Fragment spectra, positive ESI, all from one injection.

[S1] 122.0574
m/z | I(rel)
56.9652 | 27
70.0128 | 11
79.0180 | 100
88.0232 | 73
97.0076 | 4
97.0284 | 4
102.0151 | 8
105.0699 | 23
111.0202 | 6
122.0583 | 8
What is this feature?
No annotation. Retention time: 0.6 min.

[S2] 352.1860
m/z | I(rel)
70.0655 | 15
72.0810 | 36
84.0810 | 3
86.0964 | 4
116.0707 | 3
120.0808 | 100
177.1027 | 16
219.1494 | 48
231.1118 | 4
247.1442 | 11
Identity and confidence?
[M+H]+ of C17H25N3O5; a weak lead is Phe-Val-Ser, CC(C)C(NC(=O)C(N)Cc1ccccc1)C(=O)NC(CO)C(=O)O or something close to it. Likely class: Polypeptides. (p = 0.52). Retention time: 0.8 min.
Ranked candidates for C17H25N3O5 [M+H]+: Phe-Val-Ser, CC(C)C(NC(=O)C(N)Cc1ccccc1)C(=O)NC(CO)C(=O)O (0.34) | Phe-Ser-Val, CC(C)C(NC(=O)C(CO)NC(=O)C(N)Cc1ccccc1)C(=O)O (0.06) | not listed (0.60)
Fragment ions: 247.1442: C14H19N2O2+ | 219.1494: C13H19N2O+ | 177.1027: C10H13N2O+ | 120.0808: C8H10N+ | 72.0810: C4H10N+ | 70.0655: C4H8N+

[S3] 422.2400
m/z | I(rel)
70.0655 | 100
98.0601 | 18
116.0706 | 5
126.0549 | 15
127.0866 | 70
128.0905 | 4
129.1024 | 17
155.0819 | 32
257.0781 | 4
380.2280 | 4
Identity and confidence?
Best ion formula, uncertain: C20H32N5O5+. (p = 0.79). Retention time: 0.9 min.
Fragment ions: 155.0819: C7H11N2O2+ | 129.1024: C6H13N2O+ | 127.0866: C6H11N2O+ | 126.0549: C6H8NO2+ | 116.0706: C5H10NO2+ | 98.0601: C5H8NO+ | 70.0655: C4H8N+

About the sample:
Organism or sample type: Homo sapiens
MS platform: Q Exactive
Study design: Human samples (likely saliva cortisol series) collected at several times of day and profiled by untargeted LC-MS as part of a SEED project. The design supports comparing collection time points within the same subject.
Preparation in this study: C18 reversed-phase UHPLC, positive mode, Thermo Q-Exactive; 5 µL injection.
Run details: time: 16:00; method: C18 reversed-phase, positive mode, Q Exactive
Title: SEED - - part 1 Jan 2018
